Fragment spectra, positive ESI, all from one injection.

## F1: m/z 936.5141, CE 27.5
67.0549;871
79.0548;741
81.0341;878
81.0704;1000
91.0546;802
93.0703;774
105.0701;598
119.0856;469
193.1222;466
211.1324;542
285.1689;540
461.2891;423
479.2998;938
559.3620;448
Best ion formula, uncertain: C45H78NO19+. (p = 0.63).
Peak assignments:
  559.3620: C33H51O7+
  479.2998: C27H43O7+
  461.2891: C27H41O6+
  285.1689: C15H25O5+
  211.1324: C12H19O3+
  193.1222: C12H17O2+
  119.0856: C9H11+
  105.0701: C8H9+
  93.0703: C7H9+
  91.0546: C7H7+
  81.0704: C6H9+
  81.0341: C5H5O+
  79.0548: C6H7+
  67.0549: C5H7+

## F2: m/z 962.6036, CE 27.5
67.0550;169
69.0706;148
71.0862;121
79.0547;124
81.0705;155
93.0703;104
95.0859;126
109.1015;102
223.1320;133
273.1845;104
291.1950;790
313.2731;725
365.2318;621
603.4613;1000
Best ion formula, uncertain: C49H88NO17+. (p = 0.56).
Peak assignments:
  603.4613: C37H63O6+
  365.2318: C21H33O5+
  313.2731: C19H37O3+
  291.1950: C18H27O3+
  273.1845: C18H25O2+
  223.1320: C13H19O3+
  109.1015: C8H13+
  95.0859: C7H11+
  93.0703: C7H9+
  81.0705: C6H9+
  79.0547: C6H7+
  71.0862: C5H11+
  69.0706: C5H9+
  67.0550: C5H7+

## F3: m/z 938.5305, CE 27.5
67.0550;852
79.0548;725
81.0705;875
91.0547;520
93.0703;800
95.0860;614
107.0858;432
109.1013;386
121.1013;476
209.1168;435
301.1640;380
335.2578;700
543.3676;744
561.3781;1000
Small ions: 121.1013 C9H13+, 109.1013 C8H13+, 107.0858 C8H11+, 95.0860 C7H11+, 93.0703 C7H9+, 91.0547 C7H7+, 81.0705 C6H9+, 79.0548 C6H7+. Commonly read as 91.0547 (benzyl or tropylium), though other structures fit.

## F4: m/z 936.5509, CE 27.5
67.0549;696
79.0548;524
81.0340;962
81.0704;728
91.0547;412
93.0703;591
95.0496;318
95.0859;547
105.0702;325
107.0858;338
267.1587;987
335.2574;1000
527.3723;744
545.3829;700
Small ions: 107.0858 C8H11+, 105.0702 C8H9+, 95.0859 C7H11+, 95.0496 C6H7O+, 93.0703 C7H9+, 91.0547 C7H7+, 81.0704 C6H9+, 81.0340 C5H5O+, 79.0548 C6H7+. Commonly read as 91.0547 (benzyl or tropylium), though other structures fit. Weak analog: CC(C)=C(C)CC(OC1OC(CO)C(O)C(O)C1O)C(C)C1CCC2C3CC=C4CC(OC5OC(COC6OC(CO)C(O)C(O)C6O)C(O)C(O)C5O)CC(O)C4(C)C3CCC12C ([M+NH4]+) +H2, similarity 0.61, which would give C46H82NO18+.

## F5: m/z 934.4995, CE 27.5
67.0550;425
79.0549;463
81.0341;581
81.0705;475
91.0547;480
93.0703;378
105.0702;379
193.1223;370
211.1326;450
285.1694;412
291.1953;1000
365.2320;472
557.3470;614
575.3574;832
Likely formula C45H72O19 ([M+NH4]+, ion C45H76NO19+). (p = 0.80).
Peak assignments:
  575.3574: C33H51O8+
  557.3470: C33H49O7+
  365.2320: C21H33O5+
  291.1953: C18H27O3+
  285.1694: C15H25O5+
  211.1326: C12H19O3+
  193.1223: C12H17O2+
  105.0702: C8H9+
  93.0703: C7H9+
  91.0547: C7H7+
  81.0705: C6H9+
  81.0341: C5H5O+
  79.0549: C6H7+
  67.0550: C5H7+

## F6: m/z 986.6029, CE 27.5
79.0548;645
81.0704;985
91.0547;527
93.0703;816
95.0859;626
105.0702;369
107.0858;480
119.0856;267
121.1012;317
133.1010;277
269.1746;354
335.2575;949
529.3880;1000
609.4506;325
Small ions: 133.1010 C10H13+, 121.1012 C9H13+, 119.0856 C9H11+, 107.0858 C8H11+, 105.0702 C8H9+, 95.0859 C7H11+, 93.0703 C7H9+, 91.0547 C7H7+, 81.0704 C6H9+. Commonly read as 91.0547 (benzyl or tropylium), though other structures fit.

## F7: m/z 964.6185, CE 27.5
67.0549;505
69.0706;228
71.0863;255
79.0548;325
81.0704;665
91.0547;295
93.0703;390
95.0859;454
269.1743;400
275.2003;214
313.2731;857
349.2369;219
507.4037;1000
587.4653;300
Small ions: 95.0859 C7H11+, 93.0703 C7H9+, 91.0547 C7H7+, 81.0704 C6H9+, 79.0548 C6H7+. Commonly read as 91.0547 (benzyl or tropylium), though other structures fit.

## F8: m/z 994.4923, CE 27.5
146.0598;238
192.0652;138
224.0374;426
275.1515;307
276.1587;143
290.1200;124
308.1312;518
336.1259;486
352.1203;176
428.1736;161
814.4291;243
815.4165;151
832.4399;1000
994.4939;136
Neutral losses: C6H10O5 to 832.4399, C6H12O6 to 814.4291.

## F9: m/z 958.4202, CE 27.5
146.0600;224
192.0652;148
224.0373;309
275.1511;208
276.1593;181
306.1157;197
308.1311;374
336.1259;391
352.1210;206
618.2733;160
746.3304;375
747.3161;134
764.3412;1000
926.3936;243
Neutral losses: CH4O to 926.3936.

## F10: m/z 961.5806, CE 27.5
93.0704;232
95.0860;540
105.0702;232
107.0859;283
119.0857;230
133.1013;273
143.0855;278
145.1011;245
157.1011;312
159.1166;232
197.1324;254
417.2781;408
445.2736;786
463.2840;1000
Small ions: 159.1166 C12H15+, 157.1011 C12H13+, 145.1011 C11H13+, 143.0855 C11H11+, 133.1013 C10H13+, 119.0857 C9H11+, 107.0859 C8H11+, 105.0702 C8H9+, 95.0860 C7H11+, 93.0704 C7H9+.

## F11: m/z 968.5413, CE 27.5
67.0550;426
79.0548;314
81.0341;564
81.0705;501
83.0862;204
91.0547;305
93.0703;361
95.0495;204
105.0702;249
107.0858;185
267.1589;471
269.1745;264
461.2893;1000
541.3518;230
Small ions: 107.0858 C8H11+, 105.0702 C8H9+, 95.0495 C6H7O+, 93.0703 C7H9+, 91.0547 C7H7+, 81.0705 C6H9+, 81.0341 C5H5O+, 79.0548 C6H7+. Commonly read as 91.0547 (benzyl or tropylium), though other structures fit.

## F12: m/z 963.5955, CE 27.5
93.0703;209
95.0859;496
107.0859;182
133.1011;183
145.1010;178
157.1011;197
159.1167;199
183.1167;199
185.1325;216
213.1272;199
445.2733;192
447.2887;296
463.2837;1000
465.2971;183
Small ions: 159.1167 C12H15+, 157.1011 C12H13+, 145.1010 C11H13+, 133.1011 C10H13+, 107.0859 C8H11+, 95.0859 C7H11+, 93.0703 C7H9+.

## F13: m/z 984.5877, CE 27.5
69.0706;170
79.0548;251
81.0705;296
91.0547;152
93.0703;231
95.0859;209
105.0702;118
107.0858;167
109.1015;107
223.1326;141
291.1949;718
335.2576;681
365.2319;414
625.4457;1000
Small ions: 109.1015 C8H13+, 107.0858 C8H11+, 105.0702 C8H9+, 95.0859 C7H11+, 93.0703 C7H9+, 91.0547 C7H7+, 81.0705 C6H9+. Commonly read as 91.0547 (benzyl or tropylium), though other structures fit.

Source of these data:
Source given for the study: Kadsura longipedunculata
Mass spectrometer: Q Exactive
Data set: Reference metabolome of Kadsura longipedunculata, several tissues, redundant spectra removed
